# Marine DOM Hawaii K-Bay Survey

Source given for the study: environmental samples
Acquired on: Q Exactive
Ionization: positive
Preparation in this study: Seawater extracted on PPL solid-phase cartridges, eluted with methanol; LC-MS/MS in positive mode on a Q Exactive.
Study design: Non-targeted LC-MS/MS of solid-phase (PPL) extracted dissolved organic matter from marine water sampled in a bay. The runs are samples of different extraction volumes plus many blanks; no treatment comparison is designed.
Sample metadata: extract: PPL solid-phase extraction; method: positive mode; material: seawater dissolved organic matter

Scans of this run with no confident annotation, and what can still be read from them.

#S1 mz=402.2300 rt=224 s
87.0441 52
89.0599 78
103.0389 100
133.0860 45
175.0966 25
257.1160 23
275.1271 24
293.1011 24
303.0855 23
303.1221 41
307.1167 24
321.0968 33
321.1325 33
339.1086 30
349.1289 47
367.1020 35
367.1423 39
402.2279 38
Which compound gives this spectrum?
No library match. Formula: undetermined. Fragments with one fitting formula: 103.0389 C4H7O3+, 89.0599 C4H9O2+, 87.0441 C4H7O2+.

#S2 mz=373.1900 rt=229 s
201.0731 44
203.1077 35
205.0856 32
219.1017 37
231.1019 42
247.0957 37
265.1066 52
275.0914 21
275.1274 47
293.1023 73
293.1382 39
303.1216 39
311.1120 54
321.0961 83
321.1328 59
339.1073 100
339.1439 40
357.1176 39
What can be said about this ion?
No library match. Formula: undetermined.

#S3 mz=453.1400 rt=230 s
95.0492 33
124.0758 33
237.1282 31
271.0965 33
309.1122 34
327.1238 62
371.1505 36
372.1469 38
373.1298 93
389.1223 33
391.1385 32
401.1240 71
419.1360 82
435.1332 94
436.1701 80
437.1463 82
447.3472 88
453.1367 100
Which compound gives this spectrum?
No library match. Formula: undetermined.

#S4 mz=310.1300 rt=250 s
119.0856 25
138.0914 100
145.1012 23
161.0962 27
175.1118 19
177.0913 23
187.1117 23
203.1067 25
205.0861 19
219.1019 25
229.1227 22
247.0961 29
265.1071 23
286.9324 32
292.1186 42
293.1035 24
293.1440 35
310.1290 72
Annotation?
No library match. Formula: undetermined. Neutral losses: NH3 to 293.1035, H2O to 292.1186. Fragments with one fitting formula: 145.1012 C11H13+, 119.0856 C9H11+.

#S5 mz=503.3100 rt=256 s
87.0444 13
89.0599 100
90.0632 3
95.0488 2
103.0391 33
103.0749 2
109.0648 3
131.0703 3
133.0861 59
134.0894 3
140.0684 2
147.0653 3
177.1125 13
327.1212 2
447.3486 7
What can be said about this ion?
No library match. Formula candidates: C28H43N2O6+ (73% of fragment height). Fragments with one fitting formula: 103.0391 C4H7O3+, 89.0599 C4H9O2+, 87.0444 C4H7O2+.

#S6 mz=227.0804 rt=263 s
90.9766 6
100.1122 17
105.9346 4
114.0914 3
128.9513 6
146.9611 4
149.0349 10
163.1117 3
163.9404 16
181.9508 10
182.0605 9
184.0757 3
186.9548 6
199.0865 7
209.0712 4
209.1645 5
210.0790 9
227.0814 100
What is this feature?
Composition C13H11N2O2+; not identified further. This scan alone may not settle the call.

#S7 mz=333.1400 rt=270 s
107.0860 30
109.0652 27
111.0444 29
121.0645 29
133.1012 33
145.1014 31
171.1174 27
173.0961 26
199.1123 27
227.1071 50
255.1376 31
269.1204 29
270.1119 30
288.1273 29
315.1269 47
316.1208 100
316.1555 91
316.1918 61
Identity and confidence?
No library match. Formula: undetermined. Fragments with one fitting formula: 133.1012 C10H13+, 111.0444 C6H7O2+, 109.0652 C7H9O+, 107.0860 C8H11+.

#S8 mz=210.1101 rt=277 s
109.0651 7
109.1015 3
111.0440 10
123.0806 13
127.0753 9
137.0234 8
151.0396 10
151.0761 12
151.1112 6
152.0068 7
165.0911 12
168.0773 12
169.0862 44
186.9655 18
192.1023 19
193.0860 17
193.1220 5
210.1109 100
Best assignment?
Composition C9H17NNaO3+; not identified further. This ion alone may not settle the call.

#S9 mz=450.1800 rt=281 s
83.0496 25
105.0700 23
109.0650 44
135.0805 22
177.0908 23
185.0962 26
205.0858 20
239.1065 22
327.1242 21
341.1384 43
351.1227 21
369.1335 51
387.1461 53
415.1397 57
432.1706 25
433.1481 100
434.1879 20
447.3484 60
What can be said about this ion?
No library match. Formula: undetermined. Neutral losses: H2O to 432.1706. Fragments with one fitting formula: 105.0700 C8H9+, 83.0496 C5H7O+.

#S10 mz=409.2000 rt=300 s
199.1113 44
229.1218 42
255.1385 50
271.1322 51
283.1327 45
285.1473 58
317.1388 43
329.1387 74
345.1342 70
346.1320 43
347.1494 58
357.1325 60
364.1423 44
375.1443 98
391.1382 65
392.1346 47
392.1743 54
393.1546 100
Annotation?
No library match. Formula: undetermined. Neutral losses: NH3 to 392.1743, C2H7N to 364.1423.

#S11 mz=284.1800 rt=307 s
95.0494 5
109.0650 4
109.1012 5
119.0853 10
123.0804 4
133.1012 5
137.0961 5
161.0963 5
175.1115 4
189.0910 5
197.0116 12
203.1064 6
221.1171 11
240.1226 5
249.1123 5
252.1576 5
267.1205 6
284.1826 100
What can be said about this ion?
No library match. Formula: undetermined. Fragments with one fitting formula: 133.1012 C10H13+, 119.0853 C9H11+, 109.1012 C8H13+, 95.0494 C6H7O+.

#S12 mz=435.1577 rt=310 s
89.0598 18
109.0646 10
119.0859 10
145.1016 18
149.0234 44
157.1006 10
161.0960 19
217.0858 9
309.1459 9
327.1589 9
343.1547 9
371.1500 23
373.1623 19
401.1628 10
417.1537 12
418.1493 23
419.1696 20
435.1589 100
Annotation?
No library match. Formula: undetermined. Fragments with one fitting formula: 157.1006 C12H13+, 145.1016 C11H13+, 119.0859 C9H11+, 89.0598 C4H9O2+.

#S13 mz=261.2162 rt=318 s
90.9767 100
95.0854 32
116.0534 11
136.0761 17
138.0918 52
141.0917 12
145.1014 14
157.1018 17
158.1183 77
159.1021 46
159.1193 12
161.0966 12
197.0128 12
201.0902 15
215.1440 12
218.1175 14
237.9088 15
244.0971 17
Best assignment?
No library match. Formula: undetermined. Fragments with one fitting formula: 159.1021 C8H15O3+, 158.1183 C8H16NO2+.

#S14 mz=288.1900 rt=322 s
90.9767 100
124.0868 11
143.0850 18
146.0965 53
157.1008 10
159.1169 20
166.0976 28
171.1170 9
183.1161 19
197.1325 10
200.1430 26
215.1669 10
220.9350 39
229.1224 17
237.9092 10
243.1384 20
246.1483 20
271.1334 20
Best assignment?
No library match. Formula: undetermined.

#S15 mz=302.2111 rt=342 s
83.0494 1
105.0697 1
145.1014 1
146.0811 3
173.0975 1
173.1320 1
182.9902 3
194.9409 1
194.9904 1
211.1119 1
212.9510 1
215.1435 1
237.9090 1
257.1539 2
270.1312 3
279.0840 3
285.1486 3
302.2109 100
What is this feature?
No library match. Formula: undetermined. Neutral losses: C2H7N to 257.1539. Fragments with one fitting formula: 173.1320 C13H17+, 145.1014 C11H13+, 105.0697 C8H9+, 83.0494 C5H7O+.
